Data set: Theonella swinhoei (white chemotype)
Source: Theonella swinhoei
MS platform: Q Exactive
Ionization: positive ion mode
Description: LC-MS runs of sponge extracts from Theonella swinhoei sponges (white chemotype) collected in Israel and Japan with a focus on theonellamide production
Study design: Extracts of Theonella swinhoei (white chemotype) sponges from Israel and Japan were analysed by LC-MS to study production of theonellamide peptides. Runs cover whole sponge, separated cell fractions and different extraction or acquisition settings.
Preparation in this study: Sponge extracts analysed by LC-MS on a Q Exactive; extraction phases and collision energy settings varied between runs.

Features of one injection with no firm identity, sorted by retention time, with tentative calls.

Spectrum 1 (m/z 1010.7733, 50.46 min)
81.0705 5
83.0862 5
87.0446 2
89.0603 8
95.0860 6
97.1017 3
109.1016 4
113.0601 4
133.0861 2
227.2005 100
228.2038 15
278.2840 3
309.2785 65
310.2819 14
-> Low-mass fragments fit 95.0860 C7H11+, 89.0603 C4H9O2+, 81.0705 C6H9+.

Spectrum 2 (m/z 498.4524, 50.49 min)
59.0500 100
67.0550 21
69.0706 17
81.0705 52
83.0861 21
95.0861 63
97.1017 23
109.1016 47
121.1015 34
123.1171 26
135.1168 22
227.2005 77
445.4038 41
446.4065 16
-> Low-mass fragments fit 121.1015 C9H13+, 109.1016 C8H13+, 95.0861 C7H11+, 81.0705 C6H9+, 59.0500 C3H7O+.

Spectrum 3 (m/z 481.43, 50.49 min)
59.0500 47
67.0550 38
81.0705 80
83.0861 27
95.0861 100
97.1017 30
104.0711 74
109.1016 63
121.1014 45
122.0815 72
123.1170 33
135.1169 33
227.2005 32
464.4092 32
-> Low-mass fragments fit 122.0815 C4H12NO3+, 109.1016 C8H13+, 104.0711 C4H10NO2+, 95.0861 C7H11+, 81.0705 C6H9+.

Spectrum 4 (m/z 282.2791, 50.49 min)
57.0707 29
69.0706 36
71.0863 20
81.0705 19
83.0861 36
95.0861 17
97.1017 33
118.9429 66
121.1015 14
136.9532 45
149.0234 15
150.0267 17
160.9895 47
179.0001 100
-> Low-mass fragments fit 97.1017 C7H13+, 83.0861 C6H11+, 71.0863 C5H11+, 69.0706 C5H9+, 57.0707 C4H9+.

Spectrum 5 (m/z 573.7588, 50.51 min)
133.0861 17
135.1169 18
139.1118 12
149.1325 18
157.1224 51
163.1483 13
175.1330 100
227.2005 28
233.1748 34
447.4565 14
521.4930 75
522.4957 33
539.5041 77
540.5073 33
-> Low-mass fragments fit 135.1169 C10H15+.

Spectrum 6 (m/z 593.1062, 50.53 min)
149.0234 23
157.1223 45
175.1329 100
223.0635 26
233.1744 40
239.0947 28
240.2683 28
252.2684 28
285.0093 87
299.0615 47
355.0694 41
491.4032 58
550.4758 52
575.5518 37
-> Likely siloxane background ion. Confidence 0.95.

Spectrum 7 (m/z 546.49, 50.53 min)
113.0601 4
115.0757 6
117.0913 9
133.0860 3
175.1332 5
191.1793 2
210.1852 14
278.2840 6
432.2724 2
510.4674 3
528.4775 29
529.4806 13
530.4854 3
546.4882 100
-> Low-mass fragments fit 117.0913 C6H13O2+, 115.0757 C6H11O2+, 113.0601 C6H9O2+.

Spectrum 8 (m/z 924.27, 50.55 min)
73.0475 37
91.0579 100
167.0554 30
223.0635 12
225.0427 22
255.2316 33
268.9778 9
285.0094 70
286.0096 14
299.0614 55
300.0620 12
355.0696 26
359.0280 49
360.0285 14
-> Likely siloxane background ion. Confidence 0.95.

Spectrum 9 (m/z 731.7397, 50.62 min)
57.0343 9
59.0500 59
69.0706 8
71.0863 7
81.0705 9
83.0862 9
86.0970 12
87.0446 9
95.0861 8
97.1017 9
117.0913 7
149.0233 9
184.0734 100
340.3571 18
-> Low-mass fragments fit 97.1017 C7H13+, 86.0970 C5H12N+, 83.0862 C6H11+, 59.0500 C3H7O+, 57.0343 C3H5O+.

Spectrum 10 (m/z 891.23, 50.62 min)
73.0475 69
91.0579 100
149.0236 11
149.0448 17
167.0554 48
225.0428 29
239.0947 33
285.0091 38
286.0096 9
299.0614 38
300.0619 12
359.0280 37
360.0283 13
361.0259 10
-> Likely siloxane background ion. Confidence 0.95.

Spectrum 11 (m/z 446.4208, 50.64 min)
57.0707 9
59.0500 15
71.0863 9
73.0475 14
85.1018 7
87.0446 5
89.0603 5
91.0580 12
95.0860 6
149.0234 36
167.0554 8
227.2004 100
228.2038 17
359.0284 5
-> Low-mass fragments fit 95.0860 C7H11+, 85.1018 C6H13+, 71.0863 C5H11+, 59.0500 C3H7O+, 57.0707 C4H9+.

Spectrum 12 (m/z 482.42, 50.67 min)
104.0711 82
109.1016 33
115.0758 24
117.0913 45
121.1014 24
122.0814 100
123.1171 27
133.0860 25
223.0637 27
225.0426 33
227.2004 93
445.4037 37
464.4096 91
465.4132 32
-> Low-mass fragments fit 123.1171 C9H15+, 122.0814 C4H12NO3+, 117.0913 C6H13O2+, 109.1016 C8H13+, 104.0711 C4H10NO2+.

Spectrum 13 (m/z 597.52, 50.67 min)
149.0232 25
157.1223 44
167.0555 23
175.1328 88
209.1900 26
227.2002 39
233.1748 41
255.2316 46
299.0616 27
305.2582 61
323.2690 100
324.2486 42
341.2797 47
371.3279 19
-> Unknown.

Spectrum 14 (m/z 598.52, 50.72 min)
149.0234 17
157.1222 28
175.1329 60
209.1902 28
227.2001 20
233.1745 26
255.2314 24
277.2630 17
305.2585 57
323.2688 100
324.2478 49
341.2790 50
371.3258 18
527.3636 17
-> Not annotated.

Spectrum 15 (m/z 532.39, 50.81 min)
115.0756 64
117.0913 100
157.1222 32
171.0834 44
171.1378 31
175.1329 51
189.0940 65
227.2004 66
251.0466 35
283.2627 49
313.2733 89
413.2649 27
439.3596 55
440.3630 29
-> Low-mass fragments fit 117.0913 C6H13O2+, 115.0756 C6H11O2+.

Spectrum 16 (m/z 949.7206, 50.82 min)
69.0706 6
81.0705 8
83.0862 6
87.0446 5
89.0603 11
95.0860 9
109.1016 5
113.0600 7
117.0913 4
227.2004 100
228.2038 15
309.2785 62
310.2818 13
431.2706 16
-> Low-mass fragments fit 113.0600 C6H9O2+, 95.0860 C7H11+, 89.0603 C4H9O2+, 83.0862 C6H11+, 81.0705 C6H9+.

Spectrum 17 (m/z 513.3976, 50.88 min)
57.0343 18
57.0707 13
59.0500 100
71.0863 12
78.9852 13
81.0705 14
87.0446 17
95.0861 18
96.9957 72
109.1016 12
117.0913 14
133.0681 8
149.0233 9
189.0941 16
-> Low-mass fragments fit 95.0861 C7H11+, 87.0446 C4H7O2+, 81.0705 C6H9+, 59.0500 C3H7O+, 57.0343 C3H5O+.

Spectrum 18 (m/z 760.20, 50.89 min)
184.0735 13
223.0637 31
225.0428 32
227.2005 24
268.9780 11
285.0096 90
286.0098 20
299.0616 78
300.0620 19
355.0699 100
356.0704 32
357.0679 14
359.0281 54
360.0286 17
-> Likely siloxane background ion. Confidence 0.95.

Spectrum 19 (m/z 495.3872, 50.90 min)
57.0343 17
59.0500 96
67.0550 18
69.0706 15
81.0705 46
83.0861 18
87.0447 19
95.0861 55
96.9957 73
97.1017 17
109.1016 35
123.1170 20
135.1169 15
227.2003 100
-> Low-mass fragments fit 123.1170 C9H15+, 109.1016 C8H13+, 95.0861 C7H11+, 81.0705 C6H9+, 59.0500 C3H7O+.

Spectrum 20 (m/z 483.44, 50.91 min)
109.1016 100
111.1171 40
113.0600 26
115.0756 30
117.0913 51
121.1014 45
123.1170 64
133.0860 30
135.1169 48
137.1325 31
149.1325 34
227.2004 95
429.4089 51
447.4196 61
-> Low-mass fragments fit 123.1170 C9H15+, 121.1014 C9H13+, 117.0913 C6H13O2+, 111.1171 C8H15+, 109.1016 C8H13+.

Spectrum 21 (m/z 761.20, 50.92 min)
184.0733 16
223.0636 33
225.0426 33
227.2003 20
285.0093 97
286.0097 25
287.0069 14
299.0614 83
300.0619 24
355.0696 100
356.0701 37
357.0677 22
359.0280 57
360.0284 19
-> Likely siloxane background ion. Confidence 0.95.

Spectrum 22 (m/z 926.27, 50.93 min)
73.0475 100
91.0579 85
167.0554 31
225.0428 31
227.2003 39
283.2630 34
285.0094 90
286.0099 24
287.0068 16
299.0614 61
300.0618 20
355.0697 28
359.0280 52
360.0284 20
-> Likely siloxane background ion. Confidence 0.95.

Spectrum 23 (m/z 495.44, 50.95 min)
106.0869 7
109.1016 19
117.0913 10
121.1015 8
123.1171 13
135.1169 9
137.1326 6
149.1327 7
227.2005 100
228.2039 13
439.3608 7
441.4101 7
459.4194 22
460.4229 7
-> Low-mass fragments fit 149.1327 C11H17+, 123.1171 C9H15+, 121.1015 C9H13+, 117.0913 C6H13O2+, 109.1016 C8H13+.

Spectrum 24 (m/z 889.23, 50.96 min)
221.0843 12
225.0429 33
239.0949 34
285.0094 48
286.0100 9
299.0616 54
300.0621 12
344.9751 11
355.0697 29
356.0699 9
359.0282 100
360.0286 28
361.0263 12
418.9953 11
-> Likely siloxane background ion. Confidence 0.95.

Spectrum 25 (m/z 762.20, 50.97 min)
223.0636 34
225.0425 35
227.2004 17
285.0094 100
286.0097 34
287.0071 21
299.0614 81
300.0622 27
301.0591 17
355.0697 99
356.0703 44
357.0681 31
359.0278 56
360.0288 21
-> Likely siloxane background ion. Confidence 0.95.

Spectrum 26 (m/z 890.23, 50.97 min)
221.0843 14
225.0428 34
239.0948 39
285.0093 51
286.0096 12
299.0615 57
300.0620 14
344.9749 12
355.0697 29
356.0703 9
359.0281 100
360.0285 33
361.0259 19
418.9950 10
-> Likely siloxane background ion. Confidence 0.95.

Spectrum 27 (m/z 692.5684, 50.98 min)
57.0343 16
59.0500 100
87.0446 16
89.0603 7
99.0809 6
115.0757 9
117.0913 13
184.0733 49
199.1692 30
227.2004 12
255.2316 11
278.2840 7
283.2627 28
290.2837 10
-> Low-mass fragments fit 117.0913 C6H13O2+, 115.0757 C6H11O2+, 87.0446 C4H7O2+, 59.0500 C3H7O+, 57.0343 C3H5O+.

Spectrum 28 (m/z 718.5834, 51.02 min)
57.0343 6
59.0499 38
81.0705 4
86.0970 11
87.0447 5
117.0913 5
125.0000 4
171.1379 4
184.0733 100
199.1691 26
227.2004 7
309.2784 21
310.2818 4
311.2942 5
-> Low-mass fragments fit 87.0447 C4H7O2+, 86.0970 C5H12N+, 59.0499 C3H7O+, 57.0343 C3H5O+.

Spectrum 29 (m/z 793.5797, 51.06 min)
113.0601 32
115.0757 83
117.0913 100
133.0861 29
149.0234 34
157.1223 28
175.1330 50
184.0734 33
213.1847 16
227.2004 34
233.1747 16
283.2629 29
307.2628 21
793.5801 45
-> Low-mass fragments fit 117.0913 C6H13O2+, 115.0757 C6H11O2+, 113.0601 C6H9O2+.
